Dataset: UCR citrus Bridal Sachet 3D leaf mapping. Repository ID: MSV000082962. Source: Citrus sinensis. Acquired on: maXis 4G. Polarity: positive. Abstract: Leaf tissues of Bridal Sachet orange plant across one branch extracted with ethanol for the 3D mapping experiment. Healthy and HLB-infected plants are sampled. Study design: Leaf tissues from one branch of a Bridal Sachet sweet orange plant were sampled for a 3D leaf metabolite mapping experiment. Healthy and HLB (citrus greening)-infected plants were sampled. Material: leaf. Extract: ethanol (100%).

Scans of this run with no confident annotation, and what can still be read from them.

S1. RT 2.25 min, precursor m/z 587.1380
283.059 4
313.075 4
369.027 7
387.044 6
389.058 4
405.047 5 C18H13O11+
415.121 5
438.079 4
455.094 13 C21H20NaO10+
456.102 3
489.077 4
524.611 4
565.170 4
566.105 5
584.138 12
584.182 5
585.139 5
587.139 100 precursor
Call: Tentative composition C26H28NaO14+. A better scan would help confirm this.

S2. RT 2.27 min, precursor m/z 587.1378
223.081 6 C8H15O7+
234.991 6 C3H7O12+
283.061 8
313.076 9
317.072 6 C9H17O12+
365.059 9 C18H14NaO7+
387.040 15
394.038 7
416.112 6
419.076 9
437.095 11
455.092 10 C21H20NaO10+
467.105 8
518.617 9
524.111 12
543.067 7
585.124 10
587.139 100 precursor
Call: Tentative composition C26H28NaO14+. A better scan would help confirm this.

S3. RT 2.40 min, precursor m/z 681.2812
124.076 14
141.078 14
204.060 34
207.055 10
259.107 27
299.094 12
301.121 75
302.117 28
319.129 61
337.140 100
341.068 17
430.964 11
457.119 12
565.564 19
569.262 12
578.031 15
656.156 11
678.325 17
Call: Candidate ion formulas, none certain: C27H45N4O16+, score 0.09.

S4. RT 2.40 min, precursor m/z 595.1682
177.057 24
278.101 24
287.055 90 C15H11O6+
313.071 55 C17H13O6+
326.138 39
328.057 29
339.102 22
343.086 57 C11H19O12+
379.081 22
397.099 20 C14H21O13+
409.095 44 C15H21O13+
427.108 31 C15H23O14+
445.114 73
449.113 42
463.120 100 C22H23O11+
464.132 26
563.180 20
595.166 31 precursor
Call: Tentative composition C27H31O15+. Likely class: Flavonoids.

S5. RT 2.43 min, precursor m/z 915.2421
97.025 10
99.039 12
127.033 11
145.051 20
245.936 10
247.932 30
289.094 12
303.050 100 C15H11O7+
304.060 18
451.960 11
453.951 13
565.962 12
677.969 12
753.183 29 C33H37O20+
754.186 16
789.929 10
790.000 14
913.174 10
Call: Tentative composition C39H47O25+. A better scan would help confirm this.

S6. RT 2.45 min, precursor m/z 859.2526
85.025 15
127.038 12 C6H7O3+
143.002 10
153.015 20
159.027 17 C6H7O5+
177.053 21 C10H9O3+
195.037 18
249.058 18 C9H13O8+
263.053 9 C13H11O6+
303.089 100 C9H19O11+
303.117 19 C24H15+
304.095 23
305.067 13 C15H13O7+
339.067 12 C15H15O9+
379.111 9 C29H15O+
425.098 9
449.137 10 C29H21O5+
551.135 17 C25H27O14+
Call: Tentative composition C37H47O23+.

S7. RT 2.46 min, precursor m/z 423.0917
126.997 2
145.056 3
153.044 3
170.095 2
175.036 3 C8H8NaO3+
179.002 3
202.061 3
247.966 3
250.075 4
264.053 3
271.046 3 C11H11O8+
303.022 3
337.089 3
347.070 5 C15H16NaO8+
379.102 22 C16H20NaO9+
380.113 7
402.121 3
423.092 100 precursor
Call: Ion C17H20NaO11+, likely [M+Na]+ of C17H20O11; structure open. A better scan would help confirm this.

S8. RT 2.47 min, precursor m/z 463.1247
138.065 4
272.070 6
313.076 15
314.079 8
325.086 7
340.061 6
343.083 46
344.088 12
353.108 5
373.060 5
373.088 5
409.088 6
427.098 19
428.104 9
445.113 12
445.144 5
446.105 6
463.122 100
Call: Ion formula C22H23O11+; adduct and structure open.

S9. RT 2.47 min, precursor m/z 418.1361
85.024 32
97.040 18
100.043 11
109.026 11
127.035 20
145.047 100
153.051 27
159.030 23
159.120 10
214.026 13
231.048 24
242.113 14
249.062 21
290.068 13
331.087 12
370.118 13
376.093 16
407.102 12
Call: Tentative composition C17H24NO11+. A better scan would help confirm this. Much of the strong signal is not assigned to this ion.

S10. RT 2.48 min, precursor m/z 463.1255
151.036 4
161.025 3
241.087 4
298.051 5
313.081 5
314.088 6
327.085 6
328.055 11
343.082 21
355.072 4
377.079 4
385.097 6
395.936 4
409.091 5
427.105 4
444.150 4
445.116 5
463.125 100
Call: Ion formula C22H23O11+; adduct and structure open. A better scan would help confirm this.

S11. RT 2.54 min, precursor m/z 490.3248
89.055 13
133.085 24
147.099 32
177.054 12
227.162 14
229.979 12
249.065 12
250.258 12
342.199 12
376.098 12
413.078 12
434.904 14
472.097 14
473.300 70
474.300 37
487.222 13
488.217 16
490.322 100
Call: Tentative composition C21H48NO11+. A better scan would help confirm this.

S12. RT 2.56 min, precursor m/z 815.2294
127.038 10 C6H7O3+
137.131 12 C10H17+
145.050 8 C6H9O4+
205.096 8
234.121 9
307.106 10
332.067 10
347.026 14 C12H11O12+
347.079 100 C10H19O13+
348.075 22
402.904 9
409.854 8
455.801 8
500.151 13
533.418 8
542.702 10
653.165 21 C29H33O17+
704.167 9
Call: Tentative composition C35H43O22+. A better scan would help confirm this.

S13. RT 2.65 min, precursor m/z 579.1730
85.025 3
129.051 2
271.061 100 C15H11O5+
272.064 21
433.115 51 C21H21O10+
434.119 8
579.173 13 precursor
Call: Tentatively Isorhoifolin, CC1OC(OCC2OC(Oc3cc(O)c4c(=O)cc(-c5ccc(O)cc5)oc4c3)C(O)C(O)C2O)C(O)C(O)C1O or a related isomer (C27H30O14, [M+H]+).
Candidates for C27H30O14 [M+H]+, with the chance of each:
  Isorhoifolin, CC1OC(OCC2OC(Oc3cc(O)c4c(=O)cc(-c5ccc(O)cc5)oc4c3)C(O)C(O)C2O)C(O)C(O)C1O (0.68)
  none of these (0.32)

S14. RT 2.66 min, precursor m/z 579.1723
129.053 3
271.060 100 C15H11O5+
272.065 15
433.115 56 C21H21O10+
434.117 16
435.122 4
579.176 20
Call: Tentatively Isorhoifolin, CC1OC(OCC2OC(Oc3cc(O)c4c(=O)cc(-c5ccc(O)cc5)oc4c3)C(O)C(O)C2O)C(O)C(O)C1O or a related isomer (C27H30O14, [M+H]+).
Candidates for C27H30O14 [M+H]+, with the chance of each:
  Isorhoifolin, CC1OC(OCC2OC(Oc3cc(O)c4c(=O)cc(-c5ccc(O)cc5)oc4c3)C(O)C(O)C2O)C(O)C(O)C1O (0.68)
  none of these (0.32)

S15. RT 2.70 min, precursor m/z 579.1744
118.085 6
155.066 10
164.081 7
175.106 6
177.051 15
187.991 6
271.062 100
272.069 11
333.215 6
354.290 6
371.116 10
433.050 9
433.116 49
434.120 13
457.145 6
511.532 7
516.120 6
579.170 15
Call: Ion C27H31O14+, likely [M+H]+ of C27H30O14; structure open.

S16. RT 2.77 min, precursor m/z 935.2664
153.018 10 C7H5O4+
177.052 8 C10H9O3+
219.021 9
303.088 100 C16H15O6+
304.091 18
359.047 13
377.055 27 C10H17O15+
378.059 8
395.066 14
449.147 10
476.117 14
611.203 9 C21H39O20+
630.175 34
630.672 19
631.185 10
667.156 31 C22H35O23+
668.150 9
685.155 14 C29H33O19+
Call: Ion C39H51O26+, likely [M+H]+ of C39H50O26; structure open.

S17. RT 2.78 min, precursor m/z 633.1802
85.023 6
147.065 4 C6H11O4+
153.016 7 C5H6NaO4+
177.053 5
303.085 19
304.090 7
331.098 6
359.053 4
377.062 5 C19H14NaO7+
395.063 3 C17H15O11+
476.117 27
477.118 4
483.116 3 C21H23O13+
521.090 3
630.171 9
630.674 15
631.173 4
633.180 100
Call: [M+Na]+ of C28H34O15; probably Neohesperidin, COc1ccc(C2CC(=O)c3c(O)cc(OC4OC(CO)C(O)C(O)C4OC4OC(C)C(O)C(O)C4O)cc3O2)cc1O or a near isomer.
Candidates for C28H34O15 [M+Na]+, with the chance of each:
  Clematin, COc1cc(C2CC(=O)c3c(O)cc(OC4OC(COC5OC(C)C(O)C(O)C5O)C(O)C(O)C4O)cc3O2)ccc1O (0.07)
  Hesperidin, COc1ccc(C2CC(=O)c3c(O)cc(OC4OC(COC5OC(C)C(O)C(O)C5O)C(O)C(O)C4O)cc3O2)cc1O (0.06)
  Neohesperidin, COc1ccc(C2CC(=O)c3c(O)cc(OC4OC(CO)C(O)C(O)C4OC4OC(C)C(O)C(O)C4O)cc3O2)cc1O (0.03)
  none of these (0.84)

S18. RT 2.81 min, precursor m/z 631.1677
177.056 17
206.033 6
243.021 7
286.050 11
301.071 76 C16H13O6+
302.080 9
303.083 21
304.092 11
323.059 10
331.102 8 C14H19O9+
360.019 6
375.038 17
393.047 15 C17H13O11+
463.119 12
475.119 7
609.181 9
629.156 8
631.168 100 precursor
Call: Tentatively Diosmin, COc1ccc(-c2cc(=O)c3c(O)cc(OC4OC(COC5OC(C)C(O)C(O)C5O)C(O)C(O)C4O)cc3o2)cc1O or a related isomer (C28H32O15, [M+Na]+). A better scan would help confirm this.
Candidates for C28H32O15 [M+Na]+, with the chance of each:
  Diosmin, COc1ccc(-c2cc(=O)c3c(O)cc(OC4OC(COC5OC(C)C(O)C(O)C5O)C(O)C(O)C4O)cc3o2)cc1O (0.07)
  COc1ccc(-c2cc(=O)c3c(O)cc(OC4OCC(O)(COC5OC(C)C(O)C(O)C5O)C(O)C4O)cc3o2)cc1O (0.06)
  COc1ccc(-c2cc(=O)c3c(O)cc(OC4OC(COC5OC(C)C(O)C(O)C5O)C(O)C(O)C4O)c(O)c3o2)cc1 (0.04)
  COc1ccc(-c2cc(=O)c3c(O)cc(OC4OC(COC5CC(O)C(O)C(CO)O5)C(O)C(O)C4O)cc3o2)cc1O (0.03)
  none of these (0.80)

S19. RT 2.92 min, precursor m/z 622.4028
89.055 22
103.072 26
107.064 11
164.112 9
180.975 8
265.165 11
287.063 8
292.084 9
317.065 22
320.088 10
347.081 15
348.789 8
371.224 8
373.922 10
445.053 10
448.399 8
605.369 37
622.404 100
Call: Tentative composition C27H60NO14+. A better scan would help confirm this.

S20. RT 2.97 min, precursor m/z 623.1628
109.024 4
127.037 11 C6H7O3+
145.046 11
163.056 3
187.061 4
207.066 11 C11H11O4+
208.068 2
271.084 3
289.090 2
317.065 100 C16H13O7+
318.069 19
359.078 4
623.164 3 precursor
Call: Tentatively COc1cc(-c2oc3cc(O)cc(O)c3c(=O)c2OC2OC(COC(=O)CC(C)(O)CC(=O)O)C(O)C(O)C2O)ccc1O or a related isomer (C28H30O16, [M+H]+).
Candidates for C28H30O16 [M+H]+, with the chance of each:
  COc1cc(-c2oc3cc(O)cc(O)c3c(=O)c2OC2OC(COC(=O)CC(C)(O)CC(=O)O)C(O)C(O)C2O)ccc1O (0.56)
  none of these (0.44)

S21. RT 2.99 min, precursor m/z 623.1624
97.025 5
103.031 7
127.037 15
187.058 6 C8H11O5+
191.019 4 C6H7O7+
207.066 23 C11H11O4+
210.150 5
253.161 3
274.052 7
307.120 3
315.867 4
317.069 100 C9H17O12+
318.069 26
351.113 4
369.127 4
425.685 5
523.133 4
623.165 6 precursor
Call: Ion formula C28H31O16+; adduct and structure open. A better scan would help confirm this.

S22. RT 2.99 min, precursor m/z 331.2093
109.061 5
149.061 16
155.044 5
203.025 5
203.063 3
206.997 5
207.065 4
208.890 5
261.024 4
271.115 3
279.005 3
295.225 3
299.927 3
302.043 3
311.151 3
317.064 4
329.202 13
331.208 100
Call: Ion formula C15H32NaO6+; adduct and structure open. This ion alone may not settle the call.

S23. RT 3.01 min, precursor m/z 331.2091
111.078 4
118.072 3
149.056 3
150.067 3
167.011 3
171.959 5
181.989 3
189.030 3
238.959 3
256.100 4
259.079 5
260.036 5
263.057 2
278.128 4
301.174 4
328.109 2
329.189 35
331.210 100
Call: Ion formula C15H32NaO6+; adduct and structure open. This ion alone may not settle the call.

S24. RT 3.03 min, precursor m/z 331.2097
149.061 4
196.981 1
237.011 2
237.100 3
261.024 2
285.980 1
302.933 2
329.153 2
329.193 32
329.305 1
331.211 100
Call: Tentative composition C15H32NaO6+. This ion alone may not settle the call.

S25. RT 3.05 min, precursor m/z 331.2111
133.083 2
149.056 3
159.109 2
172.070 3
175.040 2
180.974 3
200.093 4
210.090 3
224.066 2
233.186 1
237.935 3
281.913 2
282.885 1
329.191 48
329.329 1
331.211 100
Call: Tentative composition C15H32NaO6+. This ion alone may not settle the call.
